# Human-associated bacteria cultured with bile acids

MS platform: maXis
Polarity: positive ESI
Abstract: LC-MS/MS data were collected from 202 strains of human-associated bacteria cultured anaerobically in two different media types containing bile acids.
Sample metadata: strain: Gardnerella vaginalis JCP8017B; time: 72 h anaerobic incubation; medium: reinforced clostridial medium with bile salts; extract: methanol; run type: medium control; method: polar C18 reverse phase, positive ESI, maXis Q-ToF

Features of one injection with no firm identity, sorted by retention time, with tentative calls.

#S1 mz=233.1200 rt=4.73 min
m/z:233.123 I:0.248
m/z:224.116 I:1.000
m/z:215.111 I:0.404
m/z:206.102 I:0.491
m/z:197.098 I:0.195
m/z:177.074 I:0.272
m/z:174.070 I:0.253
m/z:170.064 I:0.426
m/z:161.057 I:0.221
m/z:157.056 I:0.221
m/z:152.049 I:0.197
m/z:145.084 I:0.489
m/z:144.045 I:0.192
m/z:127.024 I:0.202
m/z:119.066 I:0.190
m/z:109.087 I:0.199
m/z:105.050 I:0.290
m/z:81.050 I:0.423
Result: Mass differences fit 2 H2O to 197.098. No confident formula. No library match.

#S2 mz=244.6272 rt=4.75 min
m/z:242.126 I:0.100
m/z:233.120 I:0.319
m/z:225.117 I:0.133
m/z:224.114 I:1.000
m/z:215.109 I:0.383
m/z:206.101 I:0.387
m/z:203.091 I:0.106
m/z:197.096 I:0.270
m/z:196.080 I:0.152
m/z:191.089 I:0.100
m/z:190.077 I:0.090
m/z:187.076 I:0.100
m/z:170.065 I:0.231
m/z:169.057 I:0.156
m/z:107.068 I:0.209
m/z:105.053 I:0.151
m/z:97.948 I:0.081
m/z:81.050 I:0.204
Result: No confident formula. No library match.

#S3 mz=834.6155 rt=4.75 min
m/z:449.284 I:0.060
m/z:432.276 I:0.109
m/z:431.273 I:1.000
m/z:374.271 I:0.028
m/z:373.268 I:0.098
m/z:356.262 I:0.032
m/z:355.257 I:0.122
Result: Best ion formula, uncertain: C48H84NO10+.
Assigned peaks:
- m/z 431.273 C33H35+
- m/z 449.284 C33H37O+

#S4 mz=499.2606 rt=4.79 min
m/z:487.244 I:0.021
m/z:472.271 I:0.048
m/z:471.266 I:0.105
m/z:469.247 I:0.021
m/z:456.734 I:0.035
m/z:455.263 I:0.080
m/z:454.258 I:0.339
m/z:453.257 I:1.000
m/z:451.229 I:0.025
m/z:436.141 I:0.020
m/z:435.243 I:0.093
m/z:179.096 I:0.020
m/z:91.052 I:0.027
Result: Mass differences fit CO to 471.266, CH2O2 to 453.257. Ranked ion formulas (unconfirmed): C28H36FN2O5+ (61% of fragment height). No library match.

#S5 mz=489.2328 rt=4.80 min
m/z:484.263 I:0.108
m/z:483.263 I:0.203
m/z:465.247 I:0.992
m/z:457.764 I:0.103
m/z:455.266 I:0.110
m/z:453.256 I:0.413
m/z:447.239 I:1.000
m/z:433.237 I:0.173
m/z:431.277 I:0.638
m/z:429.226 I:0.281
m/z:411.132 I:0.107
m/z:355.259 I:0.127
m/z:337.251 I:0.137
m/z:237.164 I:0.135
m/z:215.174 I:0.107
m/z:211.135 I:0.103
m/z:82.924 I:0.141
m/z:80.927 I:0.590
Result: Mass differences fit HCl to 453.256. No confident formula. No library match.

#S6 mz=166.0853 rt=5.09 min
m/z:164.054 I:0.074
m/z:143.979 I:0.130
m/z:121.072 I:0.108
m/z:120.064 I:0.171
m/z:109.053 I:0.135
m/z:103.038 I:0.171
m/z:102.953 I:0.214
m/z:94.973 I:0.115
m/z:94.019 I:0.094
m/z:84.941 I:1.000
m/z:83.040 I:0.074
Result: Best ion formula, uncertain: C9H12NO2+. This scan alone may not settle the call. Much of the strong signal is not assigned to this ion.

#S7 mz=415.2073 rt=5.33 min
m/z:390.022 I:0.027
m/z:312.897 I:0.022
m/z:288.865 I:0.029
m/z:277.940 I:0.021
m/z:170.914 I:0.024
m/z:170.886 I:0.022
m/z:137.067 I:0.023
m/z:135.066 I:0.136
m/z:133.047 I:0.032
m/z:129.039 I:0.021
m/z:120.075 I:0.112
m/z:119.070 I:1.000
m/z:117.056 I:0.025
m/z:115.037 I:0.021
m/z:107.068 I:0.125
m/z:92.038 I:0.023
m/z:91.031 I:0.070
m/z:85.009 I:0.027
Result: Best ion formula, uncertain: C22H32NaO6+. This scan alone may not settle the call.
Assigned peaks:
- m/z 119.070 C5H11O3+
- m/z 135.066 C5H11O4+

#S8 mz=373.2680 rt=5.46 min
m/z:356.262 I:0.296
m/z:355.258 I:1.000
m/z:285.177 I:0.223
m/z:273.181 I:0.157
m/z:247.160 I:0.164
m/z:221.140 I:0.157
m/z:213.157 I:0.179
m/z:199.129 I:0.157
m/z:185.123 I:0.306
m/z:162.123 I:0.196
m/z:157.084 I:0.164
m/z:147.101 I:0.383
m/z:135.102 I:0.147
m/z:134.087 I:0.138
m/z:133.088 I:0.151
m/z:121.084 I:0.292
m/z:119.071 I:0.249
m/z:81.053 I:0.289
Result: Best ion formula, uncertain: C19H37N2O5+. This scan alone may not settle the call.

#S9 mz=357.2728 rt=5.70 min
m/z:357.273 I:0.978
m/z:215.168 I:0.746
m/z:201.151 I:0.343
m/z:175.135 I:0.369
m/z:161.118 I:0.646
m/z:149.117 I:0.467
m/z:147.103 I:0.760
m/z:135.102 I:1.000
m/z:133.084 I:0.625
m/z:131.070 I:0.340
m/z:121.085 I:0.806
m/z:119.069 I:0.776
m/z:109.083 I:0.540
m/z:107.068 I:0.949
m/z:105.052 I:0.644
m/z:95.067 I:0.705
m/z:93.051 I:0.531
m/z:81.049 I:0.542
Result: Low-mass fragments fit 161.118 C8H17O3+, 149.117 C7H17O3+, 135.102 C6H15O3+, 119.069 C5H11O3+. No confident formula. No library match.

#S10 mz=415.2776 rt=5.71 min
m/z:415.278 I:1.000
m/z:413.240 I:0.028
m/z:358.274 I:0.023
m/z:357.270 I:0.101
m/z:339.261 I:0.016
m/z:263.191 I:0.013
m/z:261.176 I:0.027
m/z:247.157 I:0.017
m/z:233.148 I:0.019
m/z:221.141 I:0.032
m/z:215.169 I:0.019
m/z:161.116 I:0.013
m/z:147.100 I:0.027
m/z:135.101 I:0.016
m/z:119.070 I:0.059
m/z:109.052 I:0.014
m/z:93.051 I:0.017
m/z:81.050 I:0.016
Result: Low-mass fragments fit 135.101 C6H15O3+, 119.070 C5H11O3+. No confident formula. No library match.

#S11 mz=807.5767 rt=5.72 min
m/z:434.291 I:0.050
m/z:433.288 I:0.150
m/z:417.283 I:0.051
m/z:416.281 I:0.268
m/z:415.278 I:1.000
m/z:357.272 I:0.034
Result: Best ion formula, uncertain: C48H80NaO8+. This scan alone may not settle the call. Much of the strong signal is not assigned to this ion.

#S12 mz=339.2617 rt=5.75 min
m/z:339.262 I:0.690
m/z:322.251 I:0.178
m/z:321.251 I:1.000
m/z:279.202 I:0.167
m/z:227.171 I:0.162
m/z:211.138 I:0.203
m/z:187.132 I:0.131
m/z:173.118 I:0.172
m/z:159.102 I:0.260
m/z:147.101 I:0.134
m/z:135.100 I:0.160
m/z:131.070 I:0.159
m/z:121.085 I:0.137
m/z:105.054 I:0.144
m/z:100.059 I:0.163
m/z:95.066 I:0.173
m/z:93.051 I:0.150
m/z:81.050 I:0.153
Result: Mass differences fit H2O to 321.251. Low-mass fragments fit 131.070 C6H11O3+, 121.085 C5H13O3+, 105.054 C4H9O3+. No confident formula. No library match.

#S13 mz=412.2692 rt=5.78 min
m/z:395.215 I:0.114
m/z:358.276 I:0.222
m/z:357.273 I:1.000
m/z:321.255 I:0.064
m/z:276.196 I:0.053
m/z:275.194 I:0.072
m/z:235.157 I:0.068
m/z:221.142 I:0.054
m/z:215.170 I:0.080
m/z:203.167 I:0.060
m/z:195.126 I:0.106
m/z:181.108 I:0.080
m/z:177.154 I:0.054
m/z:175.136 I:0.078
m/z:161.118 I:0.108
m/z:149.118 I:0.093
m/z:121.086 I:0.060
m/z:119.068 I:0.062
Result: Best ion formula, uncertain: C22H38NO6+. This scan alone may not settle the call. Much of the strong signal is not assigned to this ion.

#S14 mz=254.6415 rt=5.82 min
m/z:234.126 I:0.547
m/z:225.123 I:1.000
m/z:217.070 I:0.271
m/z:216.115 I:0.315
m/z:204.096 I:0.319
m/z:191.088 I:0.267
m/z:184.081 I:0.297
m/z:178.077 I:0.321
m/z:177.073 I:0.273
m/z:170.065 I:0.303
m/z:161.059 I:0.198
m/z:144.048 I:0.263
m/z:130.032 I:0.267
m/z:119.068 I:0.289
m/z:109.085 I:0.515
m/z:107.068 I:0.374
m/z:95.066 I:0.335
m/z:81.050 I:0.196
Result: No confident formula. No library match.

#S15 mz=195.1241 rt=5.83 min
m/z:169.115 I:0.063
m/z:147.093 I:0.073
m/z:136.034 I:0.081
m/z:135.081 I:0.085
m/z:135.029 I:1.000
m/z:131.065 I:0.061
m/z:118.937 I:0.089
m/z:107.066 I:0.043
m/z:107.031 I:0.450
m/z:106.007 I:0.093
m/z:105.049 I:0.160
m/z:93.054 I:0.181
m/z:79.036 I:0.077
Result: Low-mass fragments fit 135.081 C9H11O+, 93.054 C3H9O3+. No confident formula. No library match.

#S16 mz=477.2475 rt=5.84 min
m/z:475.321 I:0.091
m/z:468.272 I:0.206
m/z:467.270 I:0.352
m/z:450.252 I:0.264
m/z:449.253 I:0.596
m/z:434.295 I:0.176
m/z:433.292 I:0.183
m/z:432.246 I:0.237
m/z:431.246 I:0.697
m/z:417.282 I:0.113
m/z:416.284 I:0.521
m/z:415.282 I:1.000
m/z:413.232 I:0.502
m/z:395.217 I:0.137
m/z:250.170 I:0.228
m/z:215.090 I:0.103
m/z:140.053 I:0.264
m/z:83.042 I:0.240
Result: Mass differences fit CO to 449.253, CH2O2 + H2O to 413.232. No confident formula. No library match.

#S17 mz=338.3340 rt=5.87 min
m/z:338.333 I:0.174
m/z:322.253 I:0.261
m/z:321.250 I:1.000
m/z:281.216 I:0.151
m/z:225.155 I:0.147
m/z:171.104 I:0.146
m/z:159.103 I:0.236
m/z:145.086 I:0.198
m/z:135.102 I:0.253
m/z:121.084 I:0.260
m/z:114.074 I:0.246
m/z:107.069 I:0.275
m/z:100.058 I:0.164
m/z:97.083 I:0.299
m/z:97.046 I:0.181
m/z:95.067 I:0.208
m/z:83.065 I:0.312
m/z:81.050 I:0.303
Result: Low-mass fragments fit 135.102 C6H15O3+. No confident formula. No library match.

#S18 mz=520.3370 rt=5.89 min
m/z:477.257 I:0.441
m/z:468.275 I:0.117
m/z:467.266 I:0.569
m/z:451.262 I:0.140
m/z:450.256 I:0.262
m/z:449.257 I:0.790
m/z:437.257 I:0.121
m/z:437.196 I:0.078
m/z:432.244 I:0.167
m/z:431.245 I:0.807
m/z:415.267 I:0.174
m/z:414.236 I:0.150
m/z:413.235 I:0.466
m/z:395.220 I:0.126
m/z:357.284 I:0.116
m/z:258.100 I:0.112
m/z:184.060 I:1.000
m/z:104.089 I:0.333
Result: Best ion formula, uncertain: C26H51NO7P+. This scan alone may not settle the call.

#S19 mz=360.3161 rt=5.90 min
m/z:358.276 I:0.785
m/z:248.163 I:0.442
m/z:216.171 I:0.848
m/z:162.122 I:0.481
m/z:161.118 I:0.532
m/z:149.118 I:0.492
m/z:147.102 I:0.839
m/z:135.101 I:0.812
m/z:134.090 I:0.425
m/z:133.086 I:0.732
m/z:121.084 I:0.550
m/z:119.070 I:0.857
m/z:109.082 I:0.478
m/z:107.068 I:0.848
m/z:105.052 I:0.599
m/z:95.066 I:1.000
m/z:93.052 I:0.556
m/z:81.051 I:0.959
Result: Low-mass fragments fit 149.118 C7H17O3+, 147.102 C7H15O3+, 135.101 C6H15O3+, 119.070 C5H11O3+. No confident formula. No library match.

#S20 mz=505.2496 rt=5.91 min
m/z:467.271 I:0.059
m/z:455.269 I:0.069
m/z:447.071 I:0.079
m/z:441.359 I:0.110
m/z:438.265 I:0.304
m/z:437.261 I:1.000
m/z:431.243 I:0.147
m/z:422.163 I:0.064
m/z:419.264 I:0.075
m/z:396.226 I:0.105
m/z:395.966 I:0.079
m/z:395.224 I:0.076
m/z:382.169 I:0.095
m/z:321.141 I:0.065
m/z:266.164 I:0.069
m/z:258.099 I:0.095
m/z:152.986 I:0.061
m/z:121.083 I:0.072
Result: Best ion formula, uncertain: C25H37N4O5S+. This scan alone may not settle the call.

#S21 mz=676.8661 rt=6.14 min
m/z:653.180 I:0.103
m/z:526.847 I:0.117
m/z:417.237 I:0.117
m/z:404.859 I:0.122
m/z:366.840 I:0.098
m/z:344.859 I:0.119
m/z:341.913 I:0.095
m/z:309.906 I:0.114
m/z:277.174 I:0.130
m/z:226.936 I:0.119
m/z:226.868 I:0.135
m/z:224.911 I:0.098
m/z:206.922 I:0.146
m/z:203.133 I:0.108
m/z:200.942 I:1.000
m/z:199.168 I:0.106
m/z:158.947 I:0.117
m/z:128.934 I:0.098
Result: Reads as inorganic or metal-containing ion.

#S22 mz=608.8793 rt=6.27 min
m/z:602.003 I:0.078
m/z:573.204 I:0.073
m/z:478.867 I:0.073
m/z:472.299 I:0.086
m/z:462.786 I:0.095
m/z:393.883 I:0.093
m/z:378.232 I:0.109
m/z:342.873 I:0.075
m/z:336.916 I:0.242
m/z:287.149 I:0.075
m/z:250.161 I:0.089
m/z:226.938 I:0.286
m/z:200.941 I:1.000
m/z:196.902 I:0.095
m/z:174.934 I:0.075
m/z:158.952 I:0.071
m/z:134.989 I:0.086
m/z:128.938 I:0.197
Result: Reads as inorganic or metal-containing ion.

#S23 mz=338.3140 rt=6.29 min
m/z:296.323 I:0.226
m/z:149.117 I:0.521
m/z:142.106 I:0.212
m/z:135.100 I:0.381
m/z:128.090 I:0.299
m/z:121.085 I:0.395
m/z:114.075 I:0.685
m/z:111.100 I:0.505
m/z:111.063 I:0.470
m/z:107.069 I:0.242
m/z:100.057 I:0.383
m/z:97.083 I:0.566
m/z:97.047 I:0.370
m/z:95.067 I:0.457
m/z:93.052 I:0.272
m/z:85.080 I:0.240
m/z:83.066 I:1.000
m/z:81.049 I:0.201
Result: Low-mass fragments fit 121.085 C5H13O3+. No confident formula. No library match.

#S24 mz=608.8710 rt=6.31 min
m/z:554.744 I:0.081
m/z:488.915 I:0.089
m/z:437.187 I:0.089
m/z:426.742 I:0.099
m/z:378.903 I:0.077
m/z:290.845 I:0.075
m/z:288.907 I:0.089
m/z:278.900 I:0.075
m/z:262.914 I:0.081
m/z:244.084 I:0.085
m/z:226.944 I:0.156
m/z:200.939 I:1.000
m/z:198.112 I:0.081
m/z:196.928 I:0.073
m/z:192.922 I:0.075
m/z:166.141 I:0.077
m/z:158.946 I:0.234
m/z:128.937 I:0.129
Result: Reads as inorganic or metal-containing ion.

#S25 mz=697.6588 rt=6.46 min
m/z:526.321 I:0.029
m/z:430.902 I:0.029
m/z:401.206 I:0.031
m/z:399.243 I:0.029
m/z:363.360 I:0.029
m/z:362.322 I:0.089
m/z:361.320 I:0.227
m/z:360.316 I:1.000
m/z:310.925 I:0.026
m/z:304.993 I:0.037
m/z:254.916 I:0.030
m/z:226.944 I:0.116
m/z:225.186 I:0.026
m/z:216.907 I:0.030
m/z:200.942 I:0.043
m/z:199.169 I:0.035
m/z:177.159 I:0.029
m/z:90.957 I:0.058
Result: Ion formula C44H86N2NaO2+; adduct and structure open. This scan alone may not settle the call.
